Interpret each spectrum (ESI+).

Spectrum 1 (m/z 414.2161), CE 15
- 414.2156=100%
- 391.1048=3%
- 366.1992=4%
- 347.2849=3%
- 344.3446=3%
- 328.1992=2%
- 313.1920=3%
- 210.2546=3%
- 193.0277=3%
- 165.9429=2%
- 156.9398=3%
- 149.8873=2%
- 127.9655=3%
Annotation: Best ion formula, uncertain: C21H33KN3O3+. This ion alone may not settle the call.

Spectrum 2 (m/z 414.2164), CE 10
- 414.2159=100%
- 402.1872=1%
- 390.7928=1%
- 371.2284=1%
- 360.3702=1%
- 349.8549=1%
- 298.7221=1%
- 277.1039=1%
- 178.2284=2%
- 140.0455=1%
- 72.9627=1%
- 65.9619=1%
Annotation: Best ion formula, uncertain: C21H33KN3O3+. This ion alone may not settle the call.

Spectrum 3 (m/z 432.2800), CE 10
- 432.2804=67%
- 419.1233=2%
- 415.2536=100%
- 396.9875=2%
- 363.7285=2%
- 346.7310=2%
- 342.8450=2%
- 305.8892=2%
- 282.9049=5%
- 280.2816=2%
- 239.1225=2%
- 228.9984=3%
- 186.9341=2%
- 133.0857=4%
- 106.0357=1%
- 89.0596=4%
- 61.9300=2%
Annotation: [M+NH4]+ of C18H38O10, probably Nonaethylene glycol, OCCOCCOCCOCCOCCOCCOCCOCCOCCO. Likely class: Organooxygen compounds. This scan alone may not settle the call.
Assigned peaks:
- 432.2804: C18H42NO10+ precursor
- 415.2536: C18H39O10+ loss of NH3
Structure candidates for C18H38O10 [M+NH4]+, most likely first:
- Nonaethylene glycol, OCCOCCOCCOCCOCCOCCOCCOCCOCCO (0.71)
- other (0.29)

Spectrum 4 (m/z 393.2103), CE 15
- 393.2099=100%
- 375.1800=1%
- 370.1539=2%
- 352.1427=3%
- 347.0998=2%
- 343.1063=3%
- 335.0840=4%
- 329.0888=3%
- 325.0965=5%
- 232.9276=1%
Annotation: The ion is C16H34NaO9+. This ion alone may not settle the call.

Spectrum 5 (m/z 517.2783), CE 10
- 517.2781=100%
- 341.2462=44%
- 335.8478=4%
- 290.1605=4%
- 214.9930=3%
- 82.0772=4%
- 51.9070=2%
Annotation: Best ion formula, uncertain: C27H42NaO8+.
Assigned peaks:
- 517.2781: C27H42NaO8+ precursor
- 341.2462: C21H34NaO2+

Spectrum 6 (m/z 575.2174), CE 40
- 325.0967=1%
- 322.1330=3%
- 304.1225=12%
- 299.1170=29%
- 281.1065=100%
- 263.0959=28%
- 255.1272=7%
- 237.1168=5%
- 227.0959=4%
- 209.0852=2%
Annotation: Ranked ion formulas (unconfirmed): C26H41O10P2+ (score 0.41, explains 100%).

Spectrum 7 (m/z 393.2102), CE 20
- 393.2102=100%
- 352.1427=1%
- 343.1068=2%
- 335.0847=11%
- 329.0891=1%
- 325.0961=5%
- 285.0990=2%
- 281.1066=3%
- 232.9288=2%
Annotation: The ion is C16H34NaO9+. This ion alone may not settle the call.

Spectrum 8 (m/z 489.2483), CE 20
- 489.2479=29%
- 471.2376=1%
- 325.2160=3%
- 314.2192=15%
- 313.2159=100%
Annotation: Best ion formula, uncertain: C27H37O8+.
Assigned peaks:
- 489.2479: C27H37O8+ precursor
- 313.2159: C21H29O2+

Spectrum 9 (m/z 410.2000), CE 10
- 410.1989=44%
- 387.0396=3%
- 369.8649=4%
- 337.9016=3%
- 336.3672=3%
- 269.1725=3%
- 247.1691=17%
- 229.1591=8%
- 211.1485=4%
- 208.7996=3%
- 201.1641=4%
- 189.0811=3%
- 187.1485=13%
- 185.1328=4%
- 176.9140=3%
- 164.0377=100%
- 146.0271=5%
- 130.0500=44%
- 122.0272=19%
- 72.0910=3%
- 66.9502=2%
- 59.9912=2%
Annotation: Best ion formula, uncertain: C21H32NO5S+. Likely class: Carboxylic acids and derivatives.
Assigned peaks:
- 410.1989: C21H32NO5S+ precursor
- 247.1691: C16H23O2+
- 229.1591: C16H21O+
- 201.1641: C15H21+
- 187.1485: C14H19+
- 164.0377: C5H10NO3S+
- 146.0271: C5H8NO2S+
- 130.0500: C5H8NO3+
- 122.0272: C3H8NO2S+

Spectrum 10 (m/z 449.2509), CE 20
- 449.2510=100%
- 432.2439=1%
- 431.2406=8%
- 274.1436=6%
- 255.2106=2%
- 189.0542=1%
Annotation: Best ion formula, uncertain: C23H38NaO7+.
Assigned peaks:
- 449.2510: C23H38NaO7+ precursor
- 431.2406: C23H36NaO6+ loss of H2O
- 255.2106: C19H27+
- 189.0542: C11H9O3+

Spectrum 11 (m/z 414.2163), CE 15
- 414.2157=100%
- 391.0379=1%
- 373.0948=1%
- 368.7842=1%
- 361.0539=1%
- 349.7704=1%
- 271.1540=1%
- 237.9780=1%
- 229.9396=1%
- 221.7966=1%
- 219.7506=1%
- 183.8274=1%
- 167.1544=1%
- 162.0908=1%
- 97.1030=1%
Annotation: Best ion formula, uncertain: C21H33KN3O3+. This ion alone may not settle the call.

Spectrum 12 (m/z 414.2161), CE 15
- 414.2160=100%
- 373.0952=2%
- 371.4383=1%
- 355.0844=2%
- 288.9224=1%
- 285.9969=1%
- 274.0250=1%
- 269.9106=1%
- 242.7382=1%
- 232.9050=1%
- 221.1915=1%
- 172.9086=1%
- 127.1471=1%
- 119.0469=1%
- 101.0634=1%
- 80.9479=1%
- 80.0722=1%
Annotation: Best ion formula, uncertain: C21H33KN3O3+. This ion alone may not settle the call.

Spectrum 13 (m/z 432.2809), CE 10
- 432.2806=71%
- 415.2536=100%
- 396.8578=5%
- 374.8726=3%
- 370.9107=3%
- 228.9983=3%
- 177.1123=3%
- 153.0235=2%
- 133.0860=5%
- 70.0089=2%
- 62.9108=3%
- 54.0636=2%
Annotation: [M+NH4]+ of C18H38O10, probably Nonaethylene glycol, OCCOCCOCCOCCOCCOCCOCCOCCOCCO. Likely class: Organooxygen compounds. This scan alone may not settle the call.
Assigned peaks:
- 432.2806: C18H42NO10+ precursor
- 415.2536: C18H39O10+ loss of NH3
- 133.0860: C6H13O3+ (*CCOCCOCCO)
Structure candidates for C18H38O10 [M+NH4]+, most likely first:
- Nonaethylene glycol, OCCOCCOCCOCCOCCOCCOCCOCCOCCO (0.71)
- other (0.29)

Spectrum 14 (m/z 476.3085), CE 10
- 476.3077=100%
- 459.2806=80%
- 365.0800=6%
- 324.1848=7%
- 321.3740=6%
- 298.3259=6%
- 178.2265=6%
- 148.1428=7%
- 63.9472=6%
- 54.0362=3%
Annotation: Ranked ion formulas (unconfirmed): C30H39FN3O+ (score 0.43, explains 32%).

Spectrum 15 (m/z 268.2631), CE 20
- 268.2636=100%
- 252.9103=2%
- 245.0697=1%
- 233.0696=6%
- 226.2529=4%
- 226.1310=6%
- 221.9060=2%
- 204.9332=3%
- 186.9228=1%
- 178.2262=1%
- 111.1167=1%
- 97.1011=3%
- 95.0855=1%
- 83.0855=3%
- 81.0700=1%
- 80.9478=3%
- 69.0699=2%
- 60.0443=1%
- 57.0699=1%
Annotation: Losses from the precursor: C2H2O to 226.2529. Low-mass fragments fit 111.1167 C8H15+, 97.1011 C7H13+, 95.0855 C7H11+, 83.0855 C6H11+, 81.0700 C6H9+, 69.0699 C5H9+, 60.0443 C2H6NO+, 57.0699 C4H9+.

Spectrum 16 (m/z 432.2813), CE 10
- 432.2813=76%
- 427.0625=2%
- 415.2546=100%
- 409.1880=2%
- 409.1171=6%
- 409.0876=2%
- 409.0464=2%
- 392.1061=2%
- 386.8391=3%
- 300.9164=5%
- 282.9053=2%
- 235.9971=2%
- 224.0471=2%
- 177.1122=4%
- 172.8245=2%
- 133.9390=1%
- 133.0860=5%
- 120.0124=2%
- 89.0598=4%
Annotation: [M+NH4]+ of C18H38O10, probably Nonaethylene glycol, OCCOCCOCCOCCOCCOCCOCCOCCOCCO. This scan alone may not settle the call.
Assigned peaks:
- 432.2813: C18H42NO10+ precursor
- 415.2546: C18H39O10+ loss of NH3
- 133.0860: C6H13O3+ (*CCOCCOCCO)
Structure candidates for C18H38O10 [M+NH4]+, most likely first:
- Nonaethylene glycol, OCCOCCOCCOCCOCCOCCOCCOCCOCCO (0.71)
- other (0.29)

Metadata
Study organism: Homo sapiens
Data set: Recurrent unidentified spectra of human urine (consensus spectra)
